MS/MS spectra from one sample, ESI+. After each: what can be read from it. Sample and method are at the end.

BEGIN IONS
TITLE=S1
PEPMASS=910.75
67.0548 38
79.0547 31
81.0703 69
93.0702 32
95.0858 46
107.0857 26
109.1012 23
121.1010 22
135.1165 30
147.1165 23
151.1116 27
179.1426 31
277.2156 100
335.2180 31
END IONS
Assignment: By mass alone: 151.1116 C10H15O+, 147.1165 C11H15+, 135.1165 C10H15+, 109.1012 C8H13+, 107.0857 C8H11+, 95.0858 C7H11+, 93.0702 C7H9+. Eluted at 68.4 min.

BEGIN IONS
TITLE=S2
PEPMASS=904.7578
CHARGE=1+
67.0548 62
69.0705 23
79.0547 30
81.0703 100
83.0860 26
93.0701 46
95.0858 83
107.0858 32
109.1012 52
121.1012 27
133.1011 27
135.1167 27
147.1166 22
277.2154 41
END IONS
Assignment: By mass alone: 147.1166 C11H15+, 135.1167 C10H15+, 133.1011 C10H13+, 109.1012 C8H13+, 107.0858 C8H11+, 95.0858 C7H11+, 93.0701 C7H9+. Eluted at 68.1 min.

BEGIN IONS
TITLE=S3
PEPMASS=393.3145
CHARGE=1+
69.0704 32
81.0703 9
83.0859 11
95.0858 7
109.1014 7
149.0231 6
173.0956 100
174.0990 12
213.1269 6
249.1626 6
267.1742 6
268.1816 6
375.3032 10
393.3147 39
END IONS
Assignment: By mass alone: 109.1014 C8H13+, 95.0858 C7H11+. Eluted at 68.3 min.

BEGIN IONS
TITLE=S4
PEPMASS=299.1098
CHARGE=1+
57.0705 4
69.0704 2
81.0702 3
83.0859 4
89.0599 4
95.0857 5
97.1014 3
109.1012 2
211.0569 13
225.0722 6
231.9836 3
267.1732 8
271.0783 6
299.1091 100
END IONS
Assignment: By mass alone: 109.1012 C8H13+, 97.1014 C7H13+, 95.0857 C7H11+, 89.0599 C4H9O2+, 83.0859 C6H11+, 81.0702 C6H9+. Possible markers: 89.0599 (polyethylene glycol unit). Eluted at 68.3 min.

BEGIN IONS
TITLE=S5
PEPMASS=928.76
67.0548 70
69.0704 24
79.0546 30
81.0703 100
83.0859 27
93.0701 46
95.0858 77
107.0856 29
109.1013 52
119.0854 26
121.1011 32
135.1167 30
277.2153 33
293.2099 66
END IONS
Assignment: By mass alone: 135.1167 C10H15+, 119.0854 C9H11+, 109.1013 C8H13+, 107.0856 C8H11+, 95.0858 C7H11+, 93.0701 C7H9+. Eluted at 68.4 min.

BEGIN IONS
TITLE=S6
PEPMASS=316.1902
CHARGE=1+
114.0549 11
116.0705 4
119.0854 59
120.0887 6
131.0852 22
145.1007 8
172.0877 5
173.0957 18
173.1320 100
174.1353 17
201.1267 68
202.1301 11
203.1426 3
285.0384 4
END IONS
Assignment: By mass alone: 173.1320 C13H17+, 145.1007 C11H13+, 131.0852 C10H11+, 119.0854 C9H11+, 114.0549 C5H8NO2+. Eluted at 68.4 min.

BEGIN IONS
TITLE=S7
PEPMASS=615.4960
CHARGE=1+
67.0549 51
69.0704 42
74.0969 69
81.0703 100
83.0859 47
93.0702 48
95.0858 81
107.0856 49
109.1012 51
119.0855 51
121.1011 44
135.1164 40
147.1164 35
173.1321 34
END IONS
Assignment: By mass alone: 173.1321 C13H17+, 147.1164 C11H15+, 135.1164 C10H15+, 119.0855 C9H11+, 109.1012 C8H13+, 107.0856 C8H11+, 95.0858 C7H11+, 93.0702 C7H9+, 83.0859 C6H11+. Eluted at 68.6 min.

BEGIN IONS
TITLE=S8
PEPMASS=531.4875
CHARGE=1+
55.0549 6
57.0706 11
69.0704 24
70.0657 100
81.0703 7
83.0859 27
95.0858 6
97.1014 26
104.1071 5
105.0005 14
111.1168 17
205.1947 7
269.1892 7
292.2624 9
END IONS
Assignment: By mass alone: 111.1168 C8H15+, 104.1071 C5H14NO+, 97.1014 C7H13+, 95.0858 C7H11+. Eluted at 68.6 min.

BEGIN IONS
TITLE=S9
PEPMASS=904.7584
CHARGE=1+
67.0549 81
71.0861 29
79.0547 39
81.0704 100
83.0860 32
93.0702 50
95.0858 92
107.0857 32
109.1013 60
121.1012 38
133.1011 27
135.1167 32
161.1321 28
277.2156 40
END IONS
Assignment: By mass alone: 161.1321 C12H17+, 135.1167 C10H15+, 133.1011 C10H13+, 109.1013 C8H13+, 107.0857 C8H11+, 95.0858 C7H11+, 93.0702 C7H9+. Eluted at 68.5 min.

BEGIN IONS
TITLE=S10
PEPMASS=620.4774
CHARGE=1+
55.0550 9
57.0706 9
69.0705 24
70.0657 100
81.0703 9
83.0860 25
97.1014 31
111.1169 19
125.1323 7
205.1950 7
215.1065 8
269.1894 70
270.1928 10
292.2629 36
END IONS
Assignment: By mass alone: 125.1323 C9H17+, 111.1169 C8H15+, 97.1014 C7H13+. Eluted at 68.6 min.

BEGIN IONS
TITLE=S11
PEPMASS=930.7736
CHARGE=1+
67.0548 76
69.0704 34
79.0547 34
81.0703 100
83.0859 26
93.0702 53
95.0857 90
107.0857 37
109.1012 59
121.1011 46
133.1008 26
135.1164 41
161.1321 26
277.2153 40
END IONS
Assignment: By mass alone: 161.1321 C12H17+, 135.1164 C10H15+, 133.1008 C10H13+, 109.1012 C8H13+, 107.0857 C8H11+, 95.0857 C7H11+, 93.0702 C7H9+, 83.0859 C6H11+. Eluted at 68.1 min.

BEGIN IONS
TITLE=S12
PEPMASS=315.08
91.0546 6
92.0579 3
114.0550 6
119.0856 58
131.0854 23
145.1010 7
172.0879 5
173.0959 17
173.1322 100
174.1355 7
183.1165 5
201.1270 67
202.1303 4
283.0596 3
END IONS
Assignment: By mass alone: 145.1010 C11H13+, 131.0854 C10H11+, 119.0856 C9H11+, 114.0550 C5H8NO2+. Eluted at 68.2 min.

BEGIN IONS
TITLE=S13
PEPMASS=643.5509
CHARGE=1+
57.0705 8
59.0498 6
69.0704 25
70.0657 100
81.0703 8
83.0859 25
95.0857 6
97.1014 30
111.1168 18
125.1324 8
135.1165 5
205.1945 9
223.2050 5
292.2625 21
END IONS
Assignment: By mass alone: 135.1165 C10H15+, 125.1324 C9H17+, 111.1168 C8H15+, 97.1014 C7H13+, 95.0857 C7H11+, 83.0859 C6H11+. Eluted at 68.2 min.

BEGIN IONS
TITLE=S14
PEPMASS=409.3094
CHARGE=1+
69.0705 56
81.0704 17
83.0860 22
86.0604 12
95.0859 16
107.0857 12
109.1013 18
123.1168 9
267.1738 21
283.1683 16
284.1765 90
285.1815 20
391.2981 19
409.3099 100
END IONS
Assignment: By mass alone: 123.1168 C9H15+, 109.1013 C8H13+, 107.0857 C8H11+, 95.0859 C7H11+. Eluted at 68.5 min.

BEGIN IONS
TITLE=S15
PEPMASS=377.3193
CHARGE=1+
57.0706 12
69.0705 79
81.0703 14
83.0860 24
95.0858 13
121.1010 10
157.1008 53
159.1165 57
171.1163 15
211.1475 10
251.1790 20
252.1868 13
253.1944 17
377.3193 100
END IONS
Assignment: By mass alone: 171.1163 C13H15+, 159.1165 C12H15+, 157.1008 C12H13+, 95.0858 C7H11+. Eluted at 68.5 min.

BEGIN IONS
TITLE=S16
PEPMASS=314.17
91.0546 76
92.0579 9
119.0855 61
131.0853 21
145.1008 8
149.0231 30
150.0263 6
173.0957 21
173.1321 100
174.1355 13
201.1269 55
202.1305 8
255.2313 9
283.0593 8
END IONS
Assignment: By mass alone: 173.1321 C13H17+, 145.1008 C11H13+, 131.0853 C10H11+, 119.0855 C9H11+, 91.0546 C7H7+. Possible markers: 91.0546 (benzyl or tropylium). Eluted at 68.3 min.

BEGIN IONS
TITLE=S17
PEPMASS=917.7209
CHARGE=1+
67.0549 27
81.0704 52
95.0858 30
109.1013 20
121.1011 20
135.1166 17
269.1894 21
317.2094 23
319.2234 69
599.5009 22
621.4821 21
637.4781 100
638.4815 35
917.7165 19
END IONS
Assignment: By mass alone: 135.1166 C10H15+, 109.1013 C8H13+, 95.0858 C7H11+. Eluted at 68.4 min.

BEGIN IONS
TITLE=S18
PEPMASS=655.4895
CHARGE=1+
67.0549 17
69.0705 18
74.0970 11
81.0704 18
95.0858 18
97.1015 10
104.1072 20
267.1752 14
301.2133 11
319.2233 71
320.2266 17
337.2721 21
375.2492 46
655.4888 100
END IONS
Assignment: By mass alone: 104.1072 C5H14NO+, 97.1015 C7H13+, 95.0858 C7H11+. Possible markers: 104.1072 (choline). Eluted at 68.2 min.

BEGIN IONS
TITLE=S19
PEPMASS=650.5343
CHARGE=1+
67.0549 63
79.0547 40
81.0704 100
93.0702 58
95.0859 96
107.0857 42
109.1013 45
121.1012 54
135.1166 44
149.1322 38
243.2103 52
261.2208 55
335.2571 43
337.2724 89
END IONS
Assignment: By mass alone: 149.1322 C11H17+, 135.1166 C10H15+, 109.1013 C8H13+, 107.0857 C8H11+, 95.0859 C7H11+, 93.0702 C7H9+. Eluted at 68.4 min.

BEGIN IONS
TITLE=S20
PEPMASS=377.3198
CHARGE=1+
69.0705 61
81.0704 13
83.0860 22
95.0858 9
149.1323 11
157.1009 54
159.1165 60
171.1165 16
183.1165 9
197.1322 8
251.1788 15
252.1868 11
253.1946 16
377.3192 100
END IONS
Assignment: By mass alone: 171.1165 C13H15+, 159.1165 C12H15+, 157.1009 C12H13+, 149.1323 C11H17+, 95.0858 C7H11+. Eluted at 68.2 min.

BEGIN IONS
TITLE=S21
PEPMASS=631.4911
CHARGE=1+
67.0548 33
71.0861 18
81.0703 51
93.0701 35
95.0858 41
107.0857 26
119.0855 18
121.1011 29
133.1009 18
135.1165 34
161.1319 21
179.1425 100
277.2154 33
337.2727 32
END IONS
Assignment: By mass alone: 161.1319 C12H17+, 135.1165 C10H15+, 133.1009 C10H13+, 119.0855 C9H11+, 107.0857 C8H11+, 95.0858 C7H11+, 93.0701 C7H9+. Eluted at 68.3 min.

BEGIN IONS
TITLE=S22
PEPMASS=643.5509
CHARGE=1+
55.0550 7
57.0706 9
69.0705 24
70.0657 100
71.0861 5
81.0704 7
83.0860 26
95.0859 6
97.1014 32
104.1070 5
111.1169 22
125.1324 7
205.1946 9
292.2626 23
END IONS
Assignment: By mass alone: 125.1324 C9H17+, 111.1169 C8H15+, 104.1070 C5H14NO+, 97.1014 C7H13+, 95.0859 C7H11+. Eluted at 68.6 min.

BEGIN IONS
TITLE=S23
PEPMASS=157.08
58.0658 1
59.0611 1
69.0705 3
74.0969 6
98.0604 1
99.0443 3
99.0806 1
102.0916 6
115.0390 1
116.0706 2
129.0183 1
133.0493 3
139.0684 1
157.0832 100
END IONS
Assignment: Unknown. Eluted at 68.2 min.

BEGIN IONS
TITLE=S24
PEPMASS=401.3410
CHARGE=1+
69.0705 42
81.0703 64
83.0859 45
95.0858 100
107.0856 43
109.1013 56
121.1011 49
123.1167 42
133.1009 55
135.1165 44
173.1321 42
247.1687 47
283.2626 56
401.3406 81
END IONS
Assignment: By mass alone: 173.1321 C13H17+, 135.1165 C10H15+, 133.1009 C10H13+, 123.1167 C9H15+, 109.1013 C8H13+, 107.0856 C8H11+, 95.0858 C7H11+. Eluted at 68.6 min.

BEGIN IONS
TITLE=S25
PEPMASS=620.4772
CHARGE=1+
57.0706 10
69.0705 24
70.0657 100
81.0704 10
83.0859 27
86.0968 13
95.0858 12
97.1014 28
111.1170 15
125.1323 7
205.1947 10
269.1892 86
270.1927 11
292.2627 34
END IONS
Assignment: By mass alone: 125.1323 C9H17+, 111.1170 C8H15+, 97.1014 C7H13+, 95.0858 C7H11+. Eluted at 68.2 min.

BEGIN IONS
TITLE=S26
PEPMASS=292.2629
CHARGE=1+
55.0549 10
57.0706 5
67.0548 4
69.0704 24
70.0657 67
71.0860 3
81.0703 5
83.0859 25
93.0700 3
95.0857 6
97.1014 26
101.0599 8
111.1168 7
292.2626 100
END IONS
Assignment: By mass alone: 111.1168 C8H15+, 97.1014 C7H13+, 95.0857 C7H11+, 93.0700 C7H9+. Eluted at 68.4 min.

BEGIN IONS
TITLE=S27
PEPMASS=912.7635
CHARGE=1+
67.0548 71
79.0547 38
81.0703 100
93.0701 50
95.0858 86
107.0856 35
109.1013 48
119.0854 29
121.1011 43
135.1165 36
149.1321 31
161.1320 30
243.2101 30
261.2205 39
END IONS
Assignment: By mass alone: 161.1320 C12H17+, 149.1321 C11H17+, 135.1165 C10H15+, 119.0854 C9H11+, 109.1013 C8H13+, 107.0856 C8H11+, 95.0858 C7H11+, 93.0701 C7H9+. Eluted at 68.4 min.

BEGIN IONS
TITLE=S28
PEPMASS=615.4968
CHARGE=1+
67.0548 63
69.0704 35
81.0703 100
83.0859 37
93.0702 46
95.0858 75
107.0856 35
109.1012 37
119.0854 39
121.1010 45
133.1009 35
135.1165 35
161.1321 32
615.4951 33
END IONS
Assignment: By mass alone: 161.1321 C12H17+, 135.1165 C10H15+, 133.1009 C10H13+, 119.0854 C9H11+, 109.1012 C8H13+, 107.0856 C8H11+, 95.0858 C7H11+, 93.0702 C7H9+. Eluted at 68.3 min.

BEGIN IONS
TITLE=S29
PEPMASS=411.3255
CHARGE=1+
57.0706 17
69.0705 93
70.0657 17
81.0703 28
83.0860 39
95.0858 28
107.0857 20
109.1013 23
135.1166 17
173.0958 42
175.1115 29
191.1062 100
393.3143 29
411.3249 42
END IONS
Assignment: By mass alone: 135.1166 C10H15+, 109.1013 C8H13+, 107.0857 C8H11+, 95.0858 C7H11+. Eluted at 68.4 min.

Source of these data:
Species: Aspergillus wentii
Mass spectrometer: Q Exactive
Study: FAC-MS A terreus
Tags: FAC-MS
